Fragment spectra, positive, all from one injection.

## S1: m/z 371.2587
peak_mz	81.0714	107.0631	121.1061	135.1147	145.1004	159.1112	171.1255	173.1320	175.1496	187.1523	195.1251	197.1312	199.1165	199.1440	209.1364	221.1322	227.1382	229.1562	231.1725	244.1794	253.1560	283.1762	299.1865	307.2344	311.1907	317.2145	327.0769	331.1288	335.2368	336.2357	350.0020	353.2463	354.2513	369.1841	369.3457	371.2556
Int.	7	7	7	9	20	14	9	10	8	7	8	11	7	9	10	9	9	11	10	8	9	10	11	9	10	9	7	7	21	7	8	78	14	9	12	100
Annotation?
Ion formula C24H35O3+; adduct and structure open. Possibly formed in the source. Retention 4.3 min.

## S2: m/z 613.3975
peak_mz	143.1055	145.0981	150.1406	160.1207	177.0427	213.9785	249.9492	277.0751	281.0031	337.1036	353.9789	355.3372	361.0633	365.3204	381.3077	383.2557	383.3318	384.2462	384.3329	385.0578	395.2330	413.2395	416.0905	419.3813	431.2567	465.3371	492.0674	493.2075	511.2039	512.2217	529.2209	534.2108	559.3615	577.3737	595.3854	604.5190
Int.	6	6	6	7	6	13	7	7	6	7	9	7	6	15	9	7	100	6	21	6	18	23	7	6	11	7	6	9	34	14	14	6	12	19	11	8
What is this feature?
Best ion formula, uncertain: C33H57O10+. Retention 4.8 min.
Ranked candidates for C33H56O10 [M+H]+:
  22% cholestane-3,7,12,25-tetrol-3-glucuronide, CC(CCCC(C)(C)O)C1CCC2C3C(O)CC4CC(OC5OC(C(=O)O)C(O)C(O)C5O)CCC4(C)C3CC(O)C12C
  4% CC(C)CC(CC(C)C1CCC2C3C(O)CC4CC(O)CCC4(C)C3CC(O)C12C)OC1OC(C(=O)O)C(O)C(O)C1O
  74% not listed
Assigned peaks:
  143.1055 C8H15O2+
  355.3372 C26H43+
  383.3318 C27H43O+
  413.2395 C18H37O10+
  465.3371 C31H45O3+
  559.3615 C33H51O7+ (3 H2O lost)
  577.3737 C33H53O8+ (2 H2O lost)
  595.3854 C33H55O9+ (H2O lost)

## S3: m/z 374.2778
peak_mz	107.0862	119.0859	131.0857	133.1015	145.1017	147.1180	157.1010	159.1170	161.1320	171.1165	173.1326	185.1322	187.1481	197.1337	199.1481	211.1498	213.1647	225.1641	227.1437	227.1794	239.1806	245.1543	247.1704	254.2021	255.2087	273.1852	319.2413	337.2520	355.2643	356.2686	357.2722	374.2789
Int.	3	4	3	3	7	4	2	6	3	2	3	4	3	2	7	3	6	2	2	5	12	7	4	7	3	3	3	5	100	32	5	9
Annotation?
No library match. Candidate ion formulas, none certain: C22H36N3O2+ 0.69. Top candidate: [M+H]+ of C22H35N3O2. If C22H36N3O2+: assigned ions: 245.1543 C16H21O2+, 239.1806 C18H23+, 227.1794 C17H23+, 213.1647 C16H21+, 199.1481 C15H19+, 159.1170 C12H15+, 147.1180 C11H15+, 145.1017 C11H13+. Retention 4.5 min.

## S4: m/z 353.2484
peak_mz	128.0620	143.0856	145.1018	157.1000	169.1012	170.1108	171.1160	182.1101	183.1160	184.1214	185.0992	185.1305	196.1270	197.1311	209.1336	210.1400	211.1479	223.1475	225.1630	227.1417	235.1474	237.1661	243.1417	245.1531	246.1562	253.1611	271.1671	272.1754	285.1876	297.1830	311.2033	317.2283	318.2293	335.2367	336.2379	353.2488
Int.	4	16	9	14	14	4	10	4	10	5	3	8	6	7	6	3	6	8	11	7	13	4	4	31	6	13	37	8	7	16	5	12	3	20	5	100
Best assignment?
Ion formula C24H33O2+; adduct and structure open. Possibly formed in the source. Retention 4.2 min.
Assigned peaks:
  143.0856 C11H11+
  145.1018 C11H13+
  157.1000 C12H13+
  169.1012 C13H13+
  171.1160 C13H15+
  183.1160 C14H15+
  197.1311 C15H17+
  209.1336 C16H17+
  211.1479 C16H19+
  223.1475 C17H19+
  225.1630 C17H21+
  227.1417 C16H19O+
  235.1474 C18H19+
  245.1531 C16H21O2+
  297.1830 C20H25O2+ (C4H8 lost)
  317.2283 C24H29+ (2 H2O lost)
  335.2367 C24H31O+ (H2O lost)
  353.2488 C24H33O2+ precursor

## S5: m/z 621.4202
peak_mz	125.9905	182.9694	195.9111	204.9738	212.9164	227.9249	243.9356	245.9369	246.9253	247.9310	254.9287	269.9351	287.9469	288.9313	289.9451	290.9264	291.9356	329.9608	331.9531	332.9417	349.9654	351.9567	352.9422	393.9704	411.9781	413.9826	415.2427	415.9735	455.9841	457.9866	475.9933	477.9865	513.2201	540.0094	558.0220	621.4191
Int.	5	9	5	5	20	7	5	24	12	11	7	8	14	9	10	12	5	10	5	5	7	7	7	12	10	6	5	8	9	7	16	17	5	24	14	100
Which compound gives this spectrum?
Best ion formula, uncertain: C30H62NaO11+. Another ion of the same compound would help confirm this. Much of the strong signal is not assigned to this ion. Retention 4.9 min.

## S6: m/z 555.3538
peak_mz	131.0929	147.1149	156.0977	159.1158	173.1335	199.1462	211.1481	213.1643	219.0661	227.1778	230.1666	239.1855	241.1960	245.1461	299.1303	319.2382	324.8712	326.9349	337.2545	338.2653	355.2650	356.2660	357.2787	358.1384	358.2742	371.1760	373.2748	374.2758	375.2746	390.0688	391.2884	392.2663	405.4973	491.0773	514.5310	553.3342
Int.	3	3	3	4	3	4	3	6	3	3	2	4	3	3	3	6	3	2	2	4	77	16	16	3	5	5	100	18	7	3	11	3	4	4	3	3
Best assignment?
C30H51O9+; most likely C30H50O9 as [M+H]+. No structure assigned. Retention 4.5 min.

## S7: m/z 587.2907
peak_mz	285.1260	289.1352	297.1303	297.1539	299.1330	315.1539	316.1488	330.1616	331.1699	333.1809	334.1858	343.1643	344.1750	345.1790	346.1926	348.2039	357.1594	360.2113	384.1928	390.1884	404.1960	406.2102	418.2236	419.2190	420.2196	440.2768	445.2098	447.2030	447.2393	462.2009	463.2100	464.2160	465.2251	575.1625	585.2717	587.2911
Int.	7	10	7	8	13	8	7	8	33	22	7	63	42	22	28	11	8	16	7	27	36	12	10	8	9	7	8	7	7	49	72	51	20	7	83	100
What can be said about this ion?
C33H39N4O6+; most likely C33H38N4O6 as [M+H]+. No structure assigned. Likely class: Tetrapyrroles and derivatives. A better scan would help confirm this. Retention 4.2 min.
Ranked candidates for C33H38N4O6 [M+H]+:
  38% C=CC1=C(C)C(Cc2[nH]c(C=c3[nH]c(=CC4=NC(=O)C(C)C4=CC)c(C)c3CCC(=O)O)c(CCC(=O)O)c2C)NC1=O
  62% not listed
Assigned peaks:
  289.1352 C19H17N2O+
  297.1539 C13H21N4O4+
  299.1330 C12H19N4O5+
  315.1539 C14H23N2O6+
  316.1488 C13H22N3O6+
  330.1616 C21H20N3O+
  331.1699 C23H23O2+
  333.1809 C18H25N2O4+
  343.1643 C19H23N2O4+
  344.1750 C22H22N3O+
  346.1926 C22H24N3O+
  357.1594 C23H21N2O2+
  360.2113 C16H30N3O6+
  384.1928 C21H26N3O4+
  404.1960 C24H26N3O3+
  418.2236 C23H32NO6+
  447.2030 C25H27N4O4+
  447.2393 C26H31N4O3+
  462.2009 C26H28N3O5+
  463.2100 C28H31O6+
  464.2160 C26H30N3O5+
  587.2911 C33H39N4O6+ precursor

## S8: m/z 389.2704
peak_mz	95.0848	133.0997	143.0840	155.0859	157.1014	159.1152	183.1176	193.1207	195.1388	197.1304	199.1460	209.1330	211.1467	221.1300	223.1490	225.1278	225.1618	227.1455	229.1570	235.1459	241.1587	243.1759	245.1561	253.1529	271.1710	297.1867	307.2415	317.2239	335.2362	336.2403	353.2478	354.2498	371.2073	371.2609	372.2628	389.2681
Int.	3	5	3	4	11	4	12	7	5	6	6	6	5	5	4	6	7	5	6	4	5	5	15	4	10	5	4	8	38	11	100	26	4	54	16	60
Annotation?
Likely 7-Ketodeoxycholic acid, CC(CCC(=O)O)C1CCC2C3C(=O)CC4CC(O)CCC4(C)C3CC(O)C12C (C24H38O5, [M+H-H2O]+). Likely class: Steroids and steroid derivatives. Retention 4.2 min.
Ranked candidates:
  71% 7-Ketodeoxycholic acid, CC(CCC(=O)O)C1CCC2C3C(=O)CC4CC(O)CCC4(C)C3CC(O)C12C as [M+H-H2O]+
  4% CC(CCC(=O)O)C1CCC2C3=CCC4CC(O)CCC4(C)C3=CC(O)C21C as [M+H]+
  25% not listed
Assigned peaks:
  155.0859 C12H11+
  157.1014 C12H13+
  183.1176 C14H15+
  195.1388 C12H19O2+
  209.1330 C16H17+
  211.1467 C16H19+
  229.1570 C16H21O+
  241.1587 C17H21O+
  243.1759 C17H23O+
  271.1710 C18H23O2+
  335.2362 C24H31O+ (3 H2O lost)
  353.2478 C24H33O2+ (2 H2O lost)
  371.2609 C24H35O3+ (H2O lost)
  389.2681 C24H37O4+ precursor

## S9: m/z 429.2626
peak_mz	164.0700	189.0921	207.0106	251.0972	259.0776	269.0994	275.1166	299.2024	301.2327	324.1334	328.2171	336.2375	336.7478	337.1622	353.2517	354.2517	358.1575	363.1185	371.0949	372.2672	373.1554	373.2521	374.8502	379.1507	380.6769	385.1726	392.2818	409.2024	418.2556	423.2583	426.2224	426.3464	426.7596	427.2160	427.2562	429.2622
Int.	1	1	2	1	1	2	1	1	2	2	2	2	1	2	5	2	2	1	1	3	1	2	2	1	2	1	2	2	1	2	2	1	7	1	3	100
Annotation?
Best ion formula, uncertain: C24H38NaO5+. A better scan would help confirm this. Retention 4.2 min.

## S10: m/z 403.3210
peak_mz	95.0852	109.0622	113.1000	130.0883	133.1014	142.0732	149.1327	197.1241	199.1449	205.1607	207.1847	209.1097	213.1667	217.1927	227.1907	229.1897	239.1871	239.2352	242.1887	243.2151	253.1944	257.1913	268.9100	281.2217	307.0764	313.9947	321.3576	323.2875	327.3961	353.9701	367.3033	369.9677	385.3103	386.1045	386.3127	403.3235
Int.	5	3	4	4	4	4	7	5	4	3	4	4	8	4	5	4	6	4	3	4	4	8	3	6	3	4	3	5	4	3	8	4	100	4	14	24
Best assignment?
C26H43O3+; most likely C26H42O3 as [M+H]+. No structure assigned. Retention 4.5 min.
Assigned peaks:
  95.0852 C7H11+
  149.1327 C11H17+
  257.1913 C18H25O+
  385.3103 C26H41O2+ (H2O lost)
  403.3235 C26H43O3+ precursor

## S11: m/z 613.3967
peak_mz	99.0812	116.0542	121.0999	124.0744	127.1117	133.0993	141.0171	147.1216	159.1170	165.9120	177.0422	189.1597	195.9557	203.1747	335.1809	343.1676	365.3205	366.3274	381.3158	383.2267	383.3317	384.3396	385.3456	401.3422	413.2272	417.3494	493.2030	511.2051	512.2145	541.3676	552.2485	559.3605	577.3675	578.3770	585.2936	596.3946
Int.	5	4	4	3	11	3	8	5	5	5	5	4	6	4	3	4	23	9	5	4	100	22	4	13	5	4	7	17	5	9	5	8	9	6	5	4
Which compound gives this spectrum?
C33H57O10+; most likely C33H56O10 as [M+H]+. No structure assigned. Likely class: Steroids and steroid derivatives. Retention 4.8 min.
Ranked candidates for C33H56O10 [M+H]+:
  15% cholestane-3,7,12,25-tetrol-3-glucuronide, CC(CCCC(C)(C)O)C1CCC2C3C(O)CC4CC(OC5OC(C(=O)O)C(O)C(O)C5O)CCC4(C)C3CC(O)C12C
  85% not listed
Assigned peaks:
  99.0812 C6H11O+
  127.1117 C8H15O+
  141.0171 C6H5O4+
  159.1170 C12H15+
  383.2267 C17H35O9+
  383.3317 C27H43O+
  401.3422 C27H45O2+
  559.3605 C33H51O7+ (3 H2O lost)

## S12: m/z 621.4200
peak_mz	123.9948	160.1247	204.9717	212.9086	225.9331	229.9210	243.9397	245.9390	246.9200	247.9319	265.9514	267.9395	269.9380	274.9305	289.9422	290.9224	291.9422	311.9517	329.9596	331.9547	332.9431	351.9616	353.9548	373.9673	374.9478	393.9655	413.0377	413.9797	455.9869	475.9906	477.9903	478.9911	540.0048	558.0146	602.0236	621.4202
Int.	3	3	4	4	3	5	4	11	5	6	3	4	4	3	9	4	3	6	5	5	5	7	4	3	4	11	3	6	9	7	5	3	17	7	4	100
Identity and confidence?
Best ion formula, uncertain: C30H62NaO11+. Another ion of the same compound would help confirm this. Retention 4.9 min.

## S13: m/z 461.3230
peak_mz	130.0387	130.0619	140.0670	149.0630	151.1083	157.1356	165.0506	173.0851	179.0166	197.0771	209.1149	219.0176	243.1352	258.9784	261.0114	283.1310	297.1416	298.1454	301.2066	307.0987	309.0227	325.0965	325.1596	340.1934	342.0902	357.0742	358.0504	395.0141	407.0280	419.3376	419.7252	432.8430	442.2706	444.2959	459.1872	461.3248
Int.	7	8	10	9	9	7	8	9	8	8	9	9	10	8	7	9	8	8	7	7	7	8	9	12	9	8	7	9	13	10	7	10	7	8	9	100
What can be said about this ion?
Best ion formula, uncertain: C28H45O5+. A better scan would help confirm this. Retention 4.5 min.

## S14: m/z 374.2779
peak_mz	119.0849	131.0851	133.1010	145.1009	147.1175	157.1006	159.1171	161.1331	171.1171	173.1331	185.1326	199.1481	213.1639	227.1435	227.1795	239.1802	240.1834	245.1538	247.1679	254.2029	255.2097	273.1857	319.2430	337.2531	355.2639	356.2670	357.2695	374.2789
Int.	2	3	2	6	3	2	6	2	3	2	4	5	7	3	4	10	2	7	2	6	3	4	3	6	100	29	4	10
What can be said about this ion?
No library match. Candidate ion formulas, none certain: C22H36N3O2+ 0.65. Top candidate: [M+H]+ of C22H35N3O2. If C22H36N3O2+: fragments: 245.1538 C16H21O2+, 239.1802 C18H23+, 227.1795 C17H23+, 213.1639 C16H21+, 199.1481 C15H19+, 159.1171 C12H15+, 145.1009 C11H13+. Retention 4.5 min.

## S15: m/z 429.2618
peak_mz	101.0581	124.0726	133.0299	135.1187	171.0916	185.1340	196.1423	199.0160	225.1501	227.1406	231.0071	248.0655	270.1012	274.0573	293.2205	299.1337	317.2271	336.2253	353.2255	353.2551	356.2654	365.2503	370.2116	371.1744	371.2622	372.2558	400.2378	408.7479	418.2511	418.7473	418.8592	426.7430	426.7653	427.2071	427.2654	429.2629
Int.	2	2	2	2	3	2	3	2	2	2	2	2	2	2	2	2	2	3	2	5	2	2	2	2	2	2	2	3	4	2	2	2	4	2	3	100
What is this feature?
Best ion formula, uncertain: C24H38NaO5+. Retention 4.2 min.

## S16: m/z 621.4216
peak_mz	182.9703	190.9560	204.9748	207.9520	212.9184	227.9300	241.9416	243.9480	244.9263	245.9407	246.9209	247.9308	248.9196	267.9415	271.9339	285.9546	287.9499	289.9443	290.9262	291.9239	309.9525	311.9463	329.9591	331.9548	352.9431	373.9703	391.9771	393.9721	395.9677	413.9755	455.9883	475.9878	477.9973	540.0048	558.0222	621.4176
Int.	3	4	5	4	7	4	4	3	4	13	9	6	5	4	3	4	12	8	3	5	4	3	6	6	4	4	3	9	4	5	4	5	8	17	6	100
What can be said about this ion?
Ion formula C30H62NaO11+; adduct and structure open. Another ion of the same compound would help confirm this. Retention 4.9 min.

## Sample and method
Species: Homo sapiens
MS platform: impact
Method: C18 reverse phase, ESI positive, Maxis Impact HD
Material: feces
Extract: ethanol-water (9:1)
Clinical group: healthy
Time: day 0
Dataset: Malawi Legume Study
Tags: Stool, metabolomics
Accession: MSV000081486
